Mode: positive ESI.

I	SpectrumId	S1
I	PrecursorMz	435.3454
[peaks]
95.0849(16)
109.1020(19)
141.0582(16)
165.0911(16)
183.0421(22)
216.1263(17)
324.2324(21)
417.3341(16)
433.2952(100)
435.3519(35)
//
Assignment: Precursor loses H2O to 417.3341. Fragments: 165.0911 C10H13O2+, 95.0849 C7H11+. Ion formula probably C27H47O4+. Much of the strong signal is not assigned to this ion. tR 10.7 min.

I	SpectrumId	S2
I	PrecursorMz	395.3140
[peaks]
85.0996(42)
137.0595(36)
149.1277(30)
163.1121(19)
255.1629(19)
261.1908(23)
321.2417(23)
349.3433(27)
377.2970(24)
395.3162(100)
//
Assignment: Ion formula probably C24H43O4+. A better scan would help confirm this. Much of the strong signal is not assigned to this ion. tR 10.8 min.

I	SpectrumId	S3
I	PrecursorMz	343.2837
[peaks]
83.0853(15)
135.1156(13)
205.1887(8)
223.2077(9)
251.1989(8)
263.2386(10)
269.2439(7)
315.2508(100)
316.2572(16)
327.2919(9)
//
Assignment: Precursor loses C2H4 to 315.2508. Fragment formulas: 315.2508 C18H35O4+, 135.1156 C10H15+, 83.0853 C6H11+. C20H39O4+; most likely C20H38O4 as [M+H]+. No structure assigned. tR 10.8 min.
Candidates for C20H38O4 [M+H]+, with the chance of each: 10% Diethyl hexadecanedioate, CCOC(=O)CCCCCCCCCCCCCCC(=O)OCC; 10% diethyl 2,3-dihexylbutanedioate, CCCCCCC(C(=O)OCC)C(CCCCCC)C(=O)OCC; 5% diethyl 2-dodecyl-2-methylpropanedioate, CCCCCCCCCCCCC(C)(C(=O)OCC)C(=O)OCC; 75% other

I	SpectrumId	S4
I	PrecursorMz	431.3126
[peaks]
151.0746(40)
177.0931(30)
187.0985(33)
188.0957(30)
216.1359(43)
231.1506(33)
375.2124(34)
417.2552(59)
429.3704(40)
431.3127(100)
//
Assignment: No confident match or formula. tR 10.8 min.

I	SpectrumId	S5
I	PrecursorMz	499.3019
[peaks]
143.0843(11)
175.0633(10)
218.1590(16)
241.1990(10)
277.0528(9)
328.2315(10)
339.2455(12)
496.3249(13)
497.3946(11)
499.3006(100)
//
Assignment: Ion formula probably C28H44NaO6+. Another ion of the same compound would help confirm this. tR 10.9 min.

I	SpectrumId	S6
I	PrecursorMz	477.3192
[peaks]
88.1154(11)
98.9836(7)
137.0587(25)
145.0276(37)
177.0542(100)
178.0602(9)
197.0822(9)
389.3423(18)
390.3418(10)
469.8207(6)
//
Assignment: Main product ions: 177.0542 C10H9O3+, 145.0276 C9H5O2+, 137.0587 C8H9O2+. C28H45O6+; most likely C28H44O6 as [M+H]+. No structure assigned. Likely class: Cinnamic acids and derivatives. tR 10.9 min.

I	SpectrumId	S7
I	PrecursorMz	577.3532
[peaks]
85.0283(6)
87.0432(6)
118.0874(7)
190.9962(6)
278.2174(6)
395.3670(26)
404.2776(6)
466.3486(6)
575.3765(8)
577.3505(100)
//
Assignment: Small ions: 87.0432 C4H7O2+, 85.0283 C4H5O2+. tR 11.0 min.

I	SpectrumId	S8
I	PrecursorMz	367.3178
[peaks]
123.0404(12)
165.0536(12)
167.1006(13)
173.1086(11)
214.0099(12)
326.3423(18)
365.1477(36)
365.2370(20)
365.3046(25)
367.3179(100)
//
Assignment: Composition C21H44NaO3+; not identified further. Another ion of the same compound would help confirm this. tR 11.3 min.

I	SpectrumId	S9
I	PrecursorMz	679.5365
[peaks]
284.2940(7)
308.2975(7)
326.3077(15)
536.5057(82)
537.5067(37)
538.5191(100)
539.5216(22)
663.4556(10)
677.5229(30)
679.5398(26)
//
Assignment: Composition C36H76N2O7P+; not identified further. tR 11.6 min.

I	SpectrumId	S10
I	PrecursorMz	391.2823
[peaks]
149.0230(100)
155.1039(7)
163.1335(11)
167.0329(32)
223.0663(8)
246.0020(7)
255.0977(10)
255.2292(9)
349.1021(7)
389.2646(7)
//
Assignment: Fragment formulas: 167.0329 C8H7O4+, 149.0230 C8H5O3+. Ion formula probably C24H39O4+. tR 11.7 min.

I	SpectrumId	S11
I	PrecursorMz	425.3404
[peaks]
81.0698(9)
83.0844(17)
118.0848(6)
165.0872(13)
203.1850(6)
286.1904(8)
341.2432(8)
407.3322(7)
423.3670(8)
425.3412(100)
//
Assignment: Fragment formulas: 83.0844 C6H11+, 81.0698 C6H9+. Ion formula probably C29H45O2+. tR 11.7 min.

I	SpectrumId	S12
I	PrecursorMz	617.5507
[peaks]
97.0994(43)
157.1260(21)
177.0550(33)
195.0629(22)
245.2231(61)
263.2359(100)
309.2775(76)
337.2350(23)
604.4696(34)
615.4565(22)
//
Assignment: The ion at 309.2775 would be the monomer if this is a proton-bound dimer. tR 11.7 min.

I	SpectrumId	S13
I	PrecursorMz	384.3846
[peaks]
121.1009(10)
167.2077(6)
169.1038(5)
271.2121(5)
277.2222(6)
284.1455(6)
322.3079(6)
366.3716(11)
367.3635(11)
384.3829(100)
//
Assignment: Small ions: 121.1009 C9H13+. tR 11.9 min.

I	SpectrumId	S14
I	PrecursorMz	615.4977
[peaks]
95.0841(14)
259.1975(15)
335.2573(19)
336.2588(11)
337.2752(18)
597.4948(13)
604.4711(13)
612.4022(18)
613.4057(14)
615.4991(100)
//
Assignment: Ion formula probably C39H67O5+. tR 11.9 min.

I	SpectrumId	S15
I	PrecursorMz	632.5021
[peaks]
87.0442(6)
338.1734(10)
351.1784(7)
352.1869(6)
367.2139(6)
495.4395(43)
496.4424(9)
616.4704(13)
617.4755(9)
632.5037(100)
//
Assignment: Small ions: 87.0442 C4H7O2+. tR 12.0 min.

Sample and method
Sample origin: Mus musculus
Acquired on: maXis
Health: autism spectrum disorder model
Data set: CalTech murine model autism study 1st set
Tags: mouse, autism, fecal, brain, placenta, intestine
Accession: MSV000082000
